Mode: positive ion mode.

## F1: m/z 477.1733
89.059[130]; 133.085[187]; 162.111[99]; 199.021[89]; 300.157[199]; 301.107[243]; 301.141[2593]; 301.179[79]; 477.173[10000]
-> Ion C22H30NaO10+, likely [M+Na]+ of C22H30O10; structure open. (p = 0.85). CE 20.
Annotated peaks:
- 89.059: C4H9O2+
- 133.085: C6H13O3+
- 301.107: C17H17O5+
- 301.141: C16H22NaO4+
- 477.173: precursor

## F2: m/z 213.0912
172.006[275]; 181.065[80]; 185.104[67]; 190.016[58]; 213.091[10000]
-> Ion formula probably C14H13O2+. CE 10.

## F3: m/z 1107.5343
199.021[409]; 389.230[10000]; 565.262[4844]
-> Ion formula probably C54H84NaO22+. (p = 0.73). CE 20.
Annotated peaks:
- 199.021: C6H8NaO6+
- 389.230: C21H34NaO5+

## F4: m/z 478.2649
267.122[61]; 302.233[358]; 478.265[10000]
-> Ion formula probably C22H40NO10+. A better scan would help confirm this. (p = 0.75). CE 10.
Annotated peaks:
- 302.233: C16H32NO4+
- 478.265: precursor

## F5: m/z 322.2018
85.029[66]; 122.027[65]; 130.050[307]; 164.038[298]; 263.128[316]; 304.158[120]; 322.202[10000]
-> Ion formula probably C18H28NO4+. (p = 0.59). CE 10.
Annotated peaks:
- 85.029: C4H5O2+
- 130.050: C5H8NO3+
- 263.128: C15H19O4+ (loss of C3H9N)
- 322.202: precursor

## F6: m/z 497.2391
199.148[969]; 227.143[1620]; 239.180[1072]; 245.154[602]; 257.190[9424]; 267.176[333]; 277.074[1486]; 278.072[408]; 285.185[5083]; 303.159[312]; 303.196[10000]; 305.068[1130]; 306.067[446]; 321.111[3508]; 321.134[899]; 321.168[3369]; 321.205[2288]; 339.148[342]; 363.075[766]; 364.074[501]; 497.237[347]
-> Ion C25H37O10+, likely [M+H]+ of C25H36O10; structure open. (p = 0.83). CE 25.
Candidates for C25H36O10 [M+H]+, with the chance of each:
- Atractyligenin 2-glucuronide, C=C1C2CCC3C4(C)CC(OC5OC(C(=O)O)C(O)C(O)C5O)CC(C(=O)O)C4CCC3(C2)C1O: 12%
- none of these: 88%
Annotated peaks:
- 199.148: C15H19+
- 227.143: C16H19O+
- 239.180: C18H23+
- 245.154: C16H21O2+
- 257.190: C18H25O+
- 285.185: C19H25O2+
- 303.196: C19H27O3+
- 321.134: C17H21O6+
- 497.237: precursor

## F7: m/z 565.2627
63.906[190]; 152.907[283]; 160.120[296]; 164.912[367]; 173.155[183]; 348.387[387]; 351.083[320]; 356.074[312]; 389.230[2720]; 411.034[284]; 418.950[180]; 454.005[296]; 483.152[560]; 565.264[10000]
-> Ion formula probably C27H42NaO11+. (p = 0.55). CE 10.
Annotated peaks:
- 356.074: C15H16O10+•
- 389.230: C21H34NaO5+
- 565.264: precursor

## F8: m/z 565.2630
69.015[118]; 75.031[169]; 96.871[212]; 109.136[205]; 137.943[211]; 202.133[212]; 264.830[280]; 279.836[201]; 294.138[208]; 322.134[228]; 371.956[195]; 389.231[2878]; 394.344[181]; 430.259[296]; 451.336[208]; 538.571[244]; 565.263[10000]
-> Ion formula probably C27H42NaO11+. (p = 0.68). CE 10.
Annotated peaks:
- 389.231: C21H34NaO5+
- 565.263: precursor

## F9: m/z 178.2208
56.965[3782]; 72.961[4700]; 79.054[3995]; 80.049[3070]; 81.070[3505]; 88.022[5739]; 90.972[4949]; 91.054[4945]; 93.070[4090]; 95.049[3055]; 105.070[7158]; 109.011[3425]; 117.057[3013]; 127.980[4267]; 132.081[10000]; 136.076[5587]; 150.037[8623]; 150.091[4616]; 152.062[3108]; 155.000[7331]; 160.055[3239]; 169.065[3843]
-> No confident match or formula. CE 30.

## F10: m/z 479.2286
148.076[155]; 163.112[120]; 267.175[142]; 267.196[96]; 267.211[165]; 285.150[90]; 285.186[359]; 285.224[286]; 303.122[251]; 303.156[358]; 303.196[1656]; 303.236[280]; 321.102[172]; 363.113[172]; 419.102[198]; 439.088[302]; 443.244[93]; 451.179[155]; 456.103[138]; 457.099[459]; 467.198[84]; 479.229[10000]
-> Ion formula probably C25H35O9+. CE 15.

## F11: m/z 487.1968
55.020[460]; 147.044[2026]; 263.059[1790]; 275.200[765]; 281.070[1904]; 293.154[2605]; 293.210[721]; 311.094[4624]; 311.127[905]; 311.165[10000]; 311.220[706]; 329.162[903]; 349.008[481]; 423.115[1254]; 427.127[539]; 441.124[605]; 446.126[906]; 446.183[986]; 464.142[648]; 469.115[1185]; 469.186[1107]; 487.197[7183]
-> Ion formula probably C26H31O9+. (p = 0.84). CE 15.
Annotated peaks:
- 147.044: C9H7O2+
- 275.200: C18H27O2+
- 293.154: C20H21O2+
- 311.165: C20H23O3+
- 469.186: C26H29O8+ (loss of H2O)
- 487.197: precursor

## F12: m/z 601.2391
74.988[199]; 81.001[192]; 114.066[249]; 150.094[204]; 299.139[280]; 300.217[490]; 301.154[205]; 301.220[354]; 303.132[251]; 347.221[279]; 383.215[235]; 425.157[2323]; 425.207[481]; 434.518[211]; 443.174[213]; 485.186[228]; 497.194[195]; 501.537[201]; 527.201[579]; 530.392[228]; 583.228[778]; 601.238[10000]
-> Ion C30H37N2O11+, likely [M+H]+ of C30H36N2O11; structure open. A better scan would help confirm this. (p = 0.81). CE 15.
Candidates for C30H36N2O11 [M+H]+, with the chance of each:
- CCOC(=O)C(CCc1ccccc1)NC1CCc2ccccc2N(CC(=O)OC2OC(C(=O)O)C(O)C(O)C2O)C1=O: 44%
- CCOC(=O)C(CCc1ccccc1)NC1CCc2ccccc2N(CC(=O)OC2OC(O)C(O)C(O)C2C(=O)O)C1=O: 4%
- none of these: 52%
Annotated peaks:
- 299.139: C17H19N2O3+
- 300.217: C16H30NO4+
- 301.154: C17H21N2O3+
- 303.132: C13H21NO7+•
- 347.221: C21H31O4+
- 425.157: C19H25N2O9+
- 425.207: C24H29N2O5+
- 583.228: C30H35N2O10+ (loss of H2O)
- 601.238: precursor

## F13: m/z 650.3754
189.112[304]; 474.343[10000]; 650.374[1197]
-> Neutral losses: C6H8O6 to 474.343. Ranked ion formulas (unconfirmed): C31H56NO13+ 0.55. The first would be C31H52O13 as [M+NH4]+. CE 25.

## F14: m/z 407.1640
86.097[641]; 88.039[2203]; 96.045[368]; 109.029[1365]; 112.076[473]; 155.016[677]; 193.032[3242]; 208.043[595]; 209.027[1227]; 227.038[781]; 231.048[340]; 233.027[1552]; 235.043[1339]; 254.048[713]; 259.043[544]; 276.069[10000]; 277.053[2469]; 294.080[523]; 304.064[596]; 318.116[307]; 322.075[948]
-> Ion C20H27N2O5S+, likely [M+H]+ of C20H26N2O5S; structure open. (p = 0.85). CE 30.
Annotated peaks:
- 86.097: C5H12N+
- 88.039: C3H6NO2+
- 109.029: C6H5O2+
- 112.076: C6H10NO+
- 155.016: C7H7O2S+
- 193.032: C10H9O2S+
- 208.043: C10H10NO2S+
- 209.027: C10H9O3S+
- 227.038: C10H11O4S+
- 233.027: C12H9O3S+
- 235.043: C12H11O3S+
- 254.048: C11H12NO4S+
- 259.043: C14H11O3S+
- 276.069: C14H14NO3S+
- 277.053: C14H13O4S+
- 294.080: C14H16NO4S+
- 304.064: C15H14NO4S+
- 322.075: C15H16NO5S+ (loss of C5H11N)

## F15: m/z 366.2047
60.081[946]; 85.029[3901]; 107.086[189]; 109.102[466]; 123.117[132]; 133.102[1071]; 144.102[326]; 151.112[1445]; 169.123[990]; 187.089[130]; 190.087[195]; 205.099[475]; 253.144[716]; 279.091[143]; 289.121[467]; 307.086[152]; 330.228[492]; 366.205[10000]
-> Neutral losses: HCl to 330.228. Fragments with one fitting formula: 169.123 C10H17O2+, 151.112 C10H15O+, 144.102 C7H14NO2+, 133.102 C10H13+, 109.102 C8H13+, 85.029 C4H5O2+, 60.081 C3H10N+. CE 25.

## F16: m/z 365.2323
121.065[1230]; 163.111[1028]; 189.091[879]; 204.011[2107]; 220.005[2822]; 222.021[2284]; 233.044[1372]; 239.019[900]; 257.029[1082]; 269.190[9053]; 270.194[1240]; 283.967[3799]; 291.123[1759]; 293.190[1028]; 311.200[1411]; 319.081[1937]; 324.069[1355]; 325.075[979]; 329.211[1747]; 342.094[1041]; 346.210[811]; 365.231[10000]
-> Ion C21H33O5+, likely [M+H]+ of C21H32O5; structure open. CE 20.

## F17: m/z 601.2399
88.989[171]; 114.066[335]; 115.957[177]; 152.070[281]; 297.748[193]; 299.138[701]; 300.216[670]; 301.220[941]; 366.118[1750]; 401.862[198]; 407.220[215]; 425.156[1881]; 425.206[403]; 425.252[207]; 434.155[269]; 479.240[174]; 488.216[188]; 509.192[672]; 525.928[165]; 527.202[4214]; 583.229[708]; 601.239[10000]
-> Ion C30H37N2O11+, likely [M+H]+ of C30H36N2O11; structure open. A better scan would help confirm this. (p = 0.82). CE 20.
Candidates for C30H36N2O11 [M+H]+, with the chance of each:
- CCOC(=O)C(CCc1ccccc1)NC1CCc2ccccc2N(CC(=O)OC2OC(C(=O)O)C(O)C(O)C2O)C1=O: 44%
- CCOC(=O)C(CCc1ccccc1)NC1CCc2ccccc2N(CC(=O)OC2OC(O)C(O)C(O)C2C(=O)O)C1=O: 4%
- none of these: 52%
Annotated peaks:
- 152.070: C8H10NO2+
- 366.118: C17H20NO8+
- 425.156: C19H25N2O9+
- 509.192: C27H29N2O8+ (loss of C3H8O3)
- 527.202: C27H31N2O9+ (loss of C3H6O2)
- 583.229: C30H35N2O10+ (loss of H2O)
- 601.239: precursor

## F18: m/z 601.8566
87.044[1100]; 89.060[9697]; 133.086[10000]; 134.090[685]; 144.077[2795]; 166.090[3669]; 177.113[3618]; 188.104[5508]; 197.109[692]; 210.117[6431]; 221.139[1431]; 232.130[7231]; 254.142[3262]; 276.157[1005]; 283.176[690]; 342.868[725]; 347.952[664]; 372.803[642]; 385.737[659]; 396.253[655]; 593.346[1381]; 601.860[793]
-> Fragments with one fitting formula: 144.077 C5H10N3O2+, 133.086 C6H13O3+, 89.060 C4H9O2+, 87.044 C4H7O2+. CE 20.

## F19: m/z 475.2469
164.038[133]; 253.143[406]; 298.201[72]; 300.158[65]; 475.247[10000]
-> Ion C22H39N2O7S+, likely [M+H]+ of C22H38N2O7S; structure open. A better scan would help confirm this. (p = 0.74). CE 15.
Candidates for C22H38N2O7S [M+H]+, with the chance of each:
- CCCCCC=CC(CC(=O)OC(CC(=O)[O-])C[N+](C)(C)C)SCC(NC(C)=O)C(=O)O (in silico): 8%
- CCCCCC=CC(CC(=O)OC(CCC(=O)[O-])[N+](C)(C)C)SCC(NC(C)=O)C(=O)O (in silico): 4%
- none of these: 88%
Annotated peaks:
- 164.038: C5H10NO3S+
- 253.143: C14H21O4+
- 298.201: C16H28NO4+
- 300.158: C15H24O6+•
- 475.247: precursor

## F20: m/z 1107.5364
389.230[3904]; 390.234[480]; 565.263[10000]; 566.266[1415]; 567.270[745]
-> Ion formula probably C54H84NaO22+. A better scan would help confirm this. Some main peaks are unassigned, so the spectrum may be mixed. CE 20.

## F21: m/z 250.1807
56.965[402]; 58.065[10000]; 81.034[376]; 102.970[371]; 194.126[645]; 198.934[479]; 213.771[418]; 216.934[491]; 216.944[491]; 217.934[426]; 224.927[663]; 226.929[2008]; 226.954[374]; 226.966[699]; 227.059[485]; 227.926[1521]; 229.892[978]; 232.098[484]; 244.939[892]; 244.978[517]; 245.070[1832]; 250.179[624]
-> [M+H]+ of C15H23NO2; best candidate, uncertain: N,O-Desmethyltramadol, CN(C)CC1CCCCC1(O)c1cccc(O)c1. (p = 0.66). CE 25.
Candidates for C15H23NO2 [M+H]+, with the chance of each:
- N,O-Desmethyltramadol, CN(C)CC1CCCCC1(O)c1cccc(O)c1: 66%
- none of these: 34%
Annotated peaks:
- 58.065: C3H8N+
- 250.179: precursor

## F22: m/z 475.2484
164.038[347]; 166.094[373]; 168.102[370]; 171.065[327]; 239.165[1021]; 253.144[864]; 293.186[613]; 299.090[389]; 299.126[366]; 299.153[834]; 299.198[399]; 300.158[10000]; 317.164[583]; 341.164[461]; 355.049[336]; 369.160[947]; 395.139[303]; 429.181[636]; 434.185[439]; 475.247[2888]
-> Ion C22H39N2O7S+, likely [M+H]+ of C22H38N2O7S; structure open. A better scan would help confirm this. (p = 0.74). CE 25.
Candidates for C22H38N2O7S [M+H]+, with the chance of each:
- CCCCCC=CC(CC(=O)OC(CC(=O)[O-])C[N+](C)(C)C)SCC(NC(C)=O)C(=O)O (in silico): 8%
- CCCCCC=CC(CC(=O)OC(CCC(=O)[O-])[N+](C)(C)C)SCC(NC(C)=O)C(=O)O (in silico): 4%
- none of these: 88%
Annotated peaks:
- 239.165: C14H23O3+
- 253.144: C14H21O4+
- 293.186: C16H25N2O3+
- 299.153: C12H27O6S+
- 300.158: C15H24O6+•
- 341.164: C14H29O7S+
- 475.247: precursor

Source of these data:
Species named by the depositors: Homo sapiens
Data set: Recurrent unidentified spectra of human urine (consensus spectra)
